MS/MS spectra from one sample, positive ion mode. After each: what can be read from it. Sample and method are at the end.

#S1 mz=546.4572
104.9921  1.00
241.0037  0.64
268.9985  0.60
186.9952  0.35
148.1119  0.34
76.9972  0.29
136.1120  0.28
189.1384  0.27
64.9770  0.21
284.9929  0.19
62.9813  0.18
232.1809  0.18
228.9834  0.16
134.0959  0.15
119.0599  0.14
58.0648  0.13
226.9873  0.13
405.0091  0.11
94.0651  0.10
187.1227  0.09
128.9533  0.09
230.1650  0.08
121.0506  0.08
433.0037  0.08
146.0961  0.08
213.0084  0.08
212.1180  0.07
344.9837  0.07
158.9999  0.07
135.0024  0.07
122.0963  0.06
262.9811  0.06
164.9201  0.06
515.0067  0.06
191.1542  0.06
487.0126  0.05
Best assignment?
Small ions: 148.1119 C10H14N+, 136.1120 C9H14N+, 58.0648 C3H8N+. Formula: undetermined. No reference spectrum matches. It comes off at 21.6 min.

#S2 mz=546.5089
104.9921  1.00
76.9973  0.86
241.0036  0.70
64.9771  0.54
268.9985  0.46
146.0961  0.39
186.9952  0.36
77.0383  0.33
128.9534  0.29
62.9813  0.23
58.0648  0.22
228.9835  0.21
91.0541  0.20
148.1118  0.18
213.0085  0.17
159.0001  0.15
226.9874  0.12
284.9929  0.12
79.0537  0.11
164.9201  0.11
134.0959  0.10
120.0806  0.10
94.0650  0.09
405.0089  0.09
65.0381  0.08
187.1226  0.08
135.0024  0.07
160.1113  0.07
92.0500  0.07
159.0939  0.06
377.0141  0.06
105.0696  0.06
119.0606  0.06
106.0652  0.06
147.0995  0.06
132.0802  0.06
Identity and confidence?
Small ions: 146.0961 C10H12N+, 77.0383 C6H5+, 58.0648 C3H8N+. Formula: undetermined. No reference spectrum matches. It comes off at 21.6 min.

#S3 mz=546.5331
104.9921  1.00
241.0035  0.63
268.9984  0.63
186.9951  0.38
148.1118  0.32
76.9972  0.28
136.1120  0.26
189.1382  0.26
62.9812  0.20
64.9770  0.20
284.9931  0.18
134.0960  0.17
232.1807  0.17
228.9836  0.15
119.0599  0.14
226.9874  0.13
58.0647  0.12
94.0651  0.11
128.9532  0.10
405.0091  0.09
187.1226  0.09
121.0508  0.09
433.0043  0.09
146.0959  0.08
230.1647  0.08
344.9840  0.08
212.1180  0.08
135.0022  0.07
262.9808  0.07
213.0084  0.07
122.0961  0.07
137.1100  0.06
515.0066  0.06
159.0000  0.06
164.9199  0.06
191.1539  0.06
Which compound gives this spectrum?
Small ions: 148.1118 C10H14N+, 136.1120 C9H14N+, 58.0647 C3H8N+. Formula: undetermined. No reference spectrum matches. It comes off at 21.6 min.

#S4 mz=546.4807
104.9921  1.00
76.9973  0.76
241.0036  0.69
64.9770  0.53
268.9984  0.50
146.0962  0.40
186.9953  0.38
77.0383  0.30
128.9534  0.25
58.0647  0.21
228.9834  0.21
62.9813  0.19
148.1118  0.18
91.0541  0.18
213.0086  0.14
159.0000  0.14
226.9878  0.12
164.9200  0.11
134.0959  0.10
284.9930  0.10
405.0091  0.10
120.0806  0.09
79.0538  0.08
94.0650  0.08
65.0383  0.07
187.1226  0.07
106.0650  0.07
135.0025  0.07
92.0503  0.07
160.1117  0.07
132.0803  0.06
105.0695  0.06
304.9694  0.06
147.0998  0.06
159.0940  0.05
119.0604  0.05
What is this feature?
Small ions: 146.0962 C10H12N+, 77.0383 C6H5+, 58.0647 C3H8N+. Formula: undetermined. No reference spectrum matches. It comes off at 21.6 min.

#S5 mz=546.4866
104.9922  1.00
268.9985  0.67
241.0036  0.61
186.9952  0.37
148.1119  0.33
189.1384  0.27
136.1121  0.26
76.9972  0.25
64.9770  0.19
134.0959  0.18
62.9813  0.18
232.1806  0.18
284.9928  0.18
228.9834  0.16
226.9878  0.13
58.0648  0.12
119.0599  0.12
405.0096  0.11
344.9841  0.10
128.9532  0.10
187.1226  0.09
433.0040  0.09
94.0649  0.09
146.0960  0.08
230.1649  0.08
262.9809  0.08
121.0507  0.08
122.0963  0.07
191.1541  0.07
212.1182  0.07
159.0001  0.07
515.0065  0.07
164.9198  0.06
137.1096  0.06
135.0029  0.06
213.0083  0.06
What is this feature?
Small ions: 148.1119 C10H14N+, 136.1121 C9H14N+, 58.0648 C3H8N+. Formula: undetermined. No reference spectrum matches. It comes off at 21.6 min.

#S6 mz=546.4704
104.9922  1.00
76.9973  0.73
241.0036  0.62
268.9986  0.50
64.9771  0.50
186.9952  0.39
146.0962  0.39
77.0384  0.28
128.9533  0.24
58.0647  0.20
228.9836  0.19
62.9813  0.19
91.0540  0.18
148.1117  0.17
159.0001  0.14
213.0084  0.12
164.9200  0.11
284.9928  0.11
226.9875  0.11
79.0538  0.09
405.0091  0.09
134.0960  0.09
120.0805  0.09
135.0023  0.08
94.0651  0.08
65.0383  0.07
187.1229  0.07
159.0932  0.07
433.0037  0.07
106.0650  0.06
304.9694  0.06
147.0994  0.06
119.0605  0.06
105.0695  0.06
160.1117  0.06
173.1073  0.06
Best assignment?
Small ions: 146.0962 C10H12N+, 77.0384 C6H5+, 58.0647 C3H8N+. Formula: undetermined. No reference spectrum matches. It comes off at 21.6 min.

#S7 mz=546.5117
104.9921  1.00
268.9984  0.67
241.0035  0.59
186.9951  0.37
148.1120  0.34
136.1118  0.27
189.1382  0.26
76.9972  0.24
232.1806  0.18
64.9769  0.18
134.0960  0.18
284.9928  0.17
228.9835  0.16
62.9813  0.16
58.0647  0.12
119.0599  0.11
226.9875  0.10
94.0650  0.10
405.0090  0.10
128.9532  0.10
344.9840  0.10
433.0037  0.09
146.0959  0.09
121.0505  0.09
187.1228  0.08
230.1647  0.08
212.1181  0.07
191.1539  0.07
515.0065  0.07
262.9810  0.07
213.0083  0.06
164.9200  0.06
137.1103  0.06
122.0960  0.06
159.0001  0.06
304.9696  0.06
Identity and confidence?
Small ions: 148.1120 C10H14N+, 136.1118 C9H14N+, 94.0650 C6H8N+. Formula: undetermined. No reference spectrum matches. It comes off at 21.6 min.

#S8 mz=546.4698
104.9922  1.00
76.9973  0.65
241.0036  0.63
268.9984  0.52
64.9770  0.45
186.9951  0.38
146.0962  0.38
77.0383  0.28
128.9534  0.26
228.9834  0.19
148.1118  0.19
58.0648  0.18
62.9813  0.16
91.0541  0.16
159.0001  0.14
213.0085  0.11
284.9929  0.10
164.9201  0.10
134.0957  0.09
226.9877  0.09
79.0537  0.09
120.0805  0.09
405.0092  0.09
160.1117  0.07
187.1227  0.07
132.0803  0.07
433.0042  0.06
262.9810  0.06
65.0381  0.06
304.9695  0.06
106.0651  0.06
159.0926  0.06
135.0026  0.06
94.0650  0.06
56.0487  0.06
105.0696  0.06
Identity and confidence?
Small ions: 148.1118 C10H14N+, 146.0962 C10H12N+, 77.0383 C6H5+. Formula: undetermined. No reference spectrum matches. It comes off at 21.7 min.

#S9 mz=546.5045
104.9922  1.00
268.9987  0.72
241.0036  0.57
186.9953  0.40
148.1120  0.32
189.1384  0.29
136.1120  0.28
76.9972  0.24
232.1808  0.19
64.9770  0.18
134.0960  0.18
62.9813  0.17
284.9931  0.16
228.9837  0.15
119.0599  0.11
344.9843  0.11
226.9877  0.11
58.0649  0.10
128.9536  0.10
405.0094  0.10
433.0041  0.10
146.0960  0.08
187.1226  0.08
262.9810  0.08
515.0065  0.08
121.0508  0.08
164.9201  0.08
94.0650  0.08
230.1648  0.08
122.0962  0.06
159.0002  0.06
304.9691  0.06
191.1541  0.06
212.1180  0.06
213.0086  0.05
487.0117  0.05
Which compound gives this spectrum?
Small ions: 148.1120 C10H14N+, 136.1120 C9H14N+, 58.0649 C3H8N+. Formula: undetermined. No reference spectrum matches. It comes off at 21.7 min.

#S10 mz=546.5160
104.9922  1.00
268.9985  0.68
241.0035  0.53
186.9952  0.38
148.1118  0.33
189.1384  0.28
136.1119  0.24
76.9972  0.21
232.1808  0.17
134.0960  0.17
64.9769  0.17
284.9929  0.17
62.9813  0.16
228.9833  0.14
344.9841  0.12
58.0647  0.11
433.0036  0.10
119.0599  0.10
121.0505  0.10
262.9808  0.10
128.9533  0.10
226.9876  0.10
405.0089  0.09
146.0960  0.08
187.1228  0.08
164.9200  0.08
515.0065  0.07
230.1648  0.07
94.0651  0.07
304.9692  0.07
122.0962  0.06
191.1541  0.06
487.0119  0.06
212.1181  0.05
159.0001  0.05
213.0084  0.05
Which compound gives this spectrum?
Small ions: 148.1118 C10H14N+, 136.1119 C9H14N+, 94.0651 C6H8N+. Formula: undetermined. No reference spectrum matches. It comes off at 21.7 min.

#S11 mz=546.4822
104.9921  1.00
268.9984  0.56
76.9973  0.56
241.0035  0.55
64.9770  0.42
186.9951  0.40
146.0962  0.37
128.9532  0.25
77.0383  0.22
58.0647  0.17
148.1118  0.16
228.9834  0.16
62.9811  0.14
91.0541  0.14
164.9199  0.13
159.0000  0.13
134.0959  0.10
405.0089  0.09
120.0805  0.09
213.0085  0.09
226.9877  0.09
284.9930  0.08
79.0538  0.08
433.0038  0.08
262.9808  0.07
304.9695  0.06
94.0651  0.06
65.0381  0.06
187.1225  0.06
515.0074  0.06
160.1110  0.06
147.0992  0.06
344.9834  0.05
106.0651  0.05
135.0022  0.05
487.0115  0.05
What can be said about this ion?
Small ions: 146.0962 C10H12N+, 77.0383 C6H5+, 58.0647 C3H8N+. Formula: undetermined. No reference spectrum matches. It comes off at 21.7 min.

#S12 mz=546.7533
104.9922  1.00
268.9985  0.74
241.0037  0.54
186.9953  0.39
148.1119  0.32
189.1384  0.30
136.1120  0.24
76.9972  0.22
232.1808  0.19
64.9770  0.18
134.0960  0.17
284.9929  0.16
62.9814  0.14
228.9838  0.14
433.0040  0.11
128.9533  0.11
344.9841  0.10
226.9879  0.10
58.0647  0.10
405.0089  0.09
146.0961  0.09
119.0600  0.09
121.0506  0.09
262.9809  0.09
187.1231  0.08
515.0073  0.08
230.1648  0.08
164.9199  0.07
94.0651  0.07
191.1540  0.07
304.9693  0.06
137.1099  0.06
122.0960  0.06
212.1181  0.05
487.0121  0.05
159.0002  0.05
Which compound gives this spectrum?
Small ions: 148.1119 C10H14N+, 146.0961 C10H12N+, 136.1120 C9H14N+. Formula: undetermined. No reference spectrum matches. It comes off at 21.7 min.

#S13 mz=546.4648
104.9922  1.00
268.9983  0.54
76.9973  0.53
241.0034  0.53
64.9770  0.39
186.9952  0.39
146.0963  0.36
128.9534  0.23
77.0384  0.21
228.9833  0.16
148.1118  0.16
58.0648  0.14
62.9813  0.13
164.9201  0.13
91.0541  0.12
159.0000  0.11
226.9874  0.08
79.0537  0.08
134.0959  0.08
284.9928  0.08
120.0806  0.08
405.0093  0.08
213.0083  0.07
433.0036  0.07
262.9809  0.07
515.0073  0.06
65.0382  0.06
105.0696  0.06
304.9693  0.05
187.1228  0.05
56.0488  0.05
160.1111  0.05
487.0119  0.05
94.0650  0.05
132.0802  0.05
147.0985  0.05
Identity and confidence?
Small ions: 148.1118 C10H14N+, 146.0963 C10H12N+, 77.0384 C6H5+. Formula: undetermined. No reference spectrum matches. It comes off at 21.7 min.

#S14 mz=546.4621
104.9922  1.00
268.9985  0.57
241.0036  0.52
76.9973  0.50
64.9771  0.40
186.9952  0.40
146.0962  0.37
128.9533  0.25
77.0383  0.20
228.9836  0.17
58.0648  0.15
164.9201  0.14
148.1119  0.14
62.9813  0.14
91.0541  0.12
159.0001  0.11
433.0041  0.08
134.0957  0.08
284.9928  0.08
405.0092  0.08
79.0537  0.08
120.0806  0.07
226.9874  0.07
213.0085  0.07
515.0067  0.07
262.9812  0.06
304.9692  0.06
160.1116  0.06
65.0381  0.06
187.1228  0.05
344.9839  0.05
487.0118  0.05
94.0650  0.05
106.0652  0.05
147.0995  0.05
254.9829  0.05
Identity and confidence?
Small ions: 146.0962 C10H12N+, 77.0383 C6H5+, 58.0648 C3H8N+. Formula: undetermined. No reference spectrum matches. It comes off at 21.7 min.

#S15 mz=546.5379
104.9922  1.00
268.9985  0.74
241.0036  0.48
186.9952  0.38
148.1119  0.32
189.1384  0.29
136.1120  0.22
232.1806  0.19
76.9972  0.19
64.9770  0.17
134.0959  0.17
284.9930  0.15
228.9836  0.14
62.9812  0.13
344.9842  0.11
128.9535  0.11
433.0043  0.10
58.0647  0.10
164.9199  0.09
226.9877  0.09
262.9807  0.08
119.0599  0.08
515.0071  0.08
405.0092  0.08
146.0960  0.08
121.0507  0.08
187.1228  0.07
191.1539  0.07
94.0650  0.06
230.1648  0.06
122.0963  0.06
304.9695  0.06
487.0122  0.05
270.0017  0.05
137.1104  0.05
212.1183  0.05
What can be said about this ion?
Small ions: 148.1119 C10H14N+, 136.1120 C9H14N+, 58.0647 C3H8N+. Formula: undetermined. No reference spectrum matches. It comes off at 21.7 min.

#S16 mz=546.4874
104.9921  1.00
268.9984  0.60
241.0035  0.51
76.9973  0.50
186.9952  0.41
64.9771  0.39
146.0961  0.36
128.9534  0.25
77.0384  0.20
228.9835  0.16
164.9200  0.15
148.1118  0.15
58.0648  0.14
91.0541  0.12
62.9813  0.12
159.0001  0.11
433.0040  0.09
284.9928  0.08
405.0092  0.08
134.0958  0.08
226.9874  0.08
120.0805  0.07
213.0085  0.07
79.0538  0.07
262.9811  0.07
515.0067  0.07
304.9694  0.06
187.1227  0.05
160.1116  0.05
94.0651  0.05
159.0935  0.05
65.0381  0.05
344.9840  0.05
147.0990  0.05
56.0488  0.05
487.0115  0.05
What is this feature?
Small ions: 148.1118 C10H14N+, 146.0961 C10H12N+, 77.0384 C6H5+. Formula: undetermined. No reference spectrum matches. It comes off at 21.7 min.

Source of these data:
Organism listed for the study: Water
Sample: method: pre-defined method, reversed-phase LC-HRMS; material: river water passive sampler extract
